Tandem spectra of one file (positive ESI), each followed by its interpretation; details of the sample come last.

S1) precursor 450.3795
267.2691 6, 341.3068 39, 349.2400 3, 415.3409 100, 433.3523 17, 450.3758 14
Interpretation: Tentatively 3-(2,3-Dihydroxypropoxy)-2-hydroxypropyl stearate, CCCCCCCCCCCCCCCCCC(=O)OCC(O)COCC(O)CO or a related isomer (C24H48O6, [M+NH4]+). Class: Glycerolipids. Estimated probability 0.65. RT 3.5 min.
Candidates for C24H48O6 [M+NH4]+, with the chance of each: 65% 3-(2,3-Dihydroxypropoxy)-2-hydroxypropyl stearate, CCCCCCCCCCCCCCCCCC(=O)OCC(O)COCC(O)CO; 9% CC(C)CCCCCCCCCCCCCCC(=O)OCC(O)COCC(O)CO; 4% CCCCCCCCCCCCCCCCCC(=O)OC(CO)COCC(O)CO; 4% [2-(2,3-dihydroxypropoxy)-3-hydroxypropyl] octadecanoate, CCCCCCCCCCCCCCCCCC(=O)OCC(CO)OCC(O)CO; 18% something else
Fragment ions: 450.3758 = C24H52NO6+ precursor; 433.3523 = C24H49O6+ loss of NH3; 415.3409 = C24H47O5+ loss of H2O + NH3; 341.3068 = C21H41O3+

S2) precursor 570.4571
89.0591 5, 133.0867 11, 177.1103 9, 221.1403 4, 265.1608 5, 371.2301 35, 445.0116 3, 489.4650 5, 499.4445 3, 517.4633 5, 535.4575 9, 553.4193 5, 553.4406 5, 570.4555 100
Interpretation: Best ion formula, uncertain: C29H64NO9+. Estimated probability 0.56. RT 3.5 min.
Candidates for C29H60O9 [M+NH4]+, with the chance of each: 7% CCCCCCCCCCCCCOCCOCCOCCOCCOCCOCCOCCOCCO; 4% CC(C)CCCCCCCCCCOCCOCCOCCOCCOCCOCCOCCOCCO; 89% something else
Fragment ions: 570.4555 = C29H64NO9+ precursor; 371.2301 = C16H35O9+; 221.1403 = C10H21O5+; 133.0867 = C6H13O3+; 89.0591 = C4H9O2+

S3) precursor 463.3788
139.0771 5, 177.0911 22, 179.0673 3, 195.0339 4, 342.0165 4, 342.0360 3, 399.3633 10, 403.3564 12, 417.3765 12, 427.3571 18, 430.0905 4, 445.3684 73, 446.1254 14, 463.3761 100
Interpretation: C29H51O4+; most likely C29H50O4 as [M+H]+. No structure assigned. Estimated probability 0.86. RT 3.5 min.
Candidates for C29H50O4 [M+H]+, with the chance of each: 12% CC1=C(C)C(=O)C2(CCC(C)(O)CCCC(C)CCCC(C)CCCC(C)C)OC2(C)C1=O; 11% Alpha-Tocospiro A, CC(=O)C1(O)C(C)=C(C)C(=O)C12CCC(C)(CCCC(C)CCCC(C)CCCC(C)C)O2; 11% CC1=C(CCC(C)(O)CCCC(C)CCCC(C)CCCC(C)C)C(=O)C2(C)OC2(C)C1=O; 5% CC(=O)C12OC(C)(CCCC(C)CCCC(C)CCCC(C)C)CCC1(O)C(=O)C(C)=C2C; 3% CC1=C2CCC(C)(CCCC(C)CCCC(C)CCCC(C)C)OC23OC3(C)C(C)(O)C1=O; 58% something else
Fragment ions: 463.3761 = C29H51O4+ precursor; 445.3684 = C29H49O3+ loss of H2O; 427.3571 = C29H47O2+ loss of 2 H2O; 403.3564 = C27H47O2+ loss of C2H4O2; 399.3633 = C28H47O+ loss of CH2O2 + H2O; 177.0911 = C11H13O2+

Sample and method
Species: Homo sapiens
This injection: clinical group: healthy control; method: positive mode QTOF; material: fasted plasma
Data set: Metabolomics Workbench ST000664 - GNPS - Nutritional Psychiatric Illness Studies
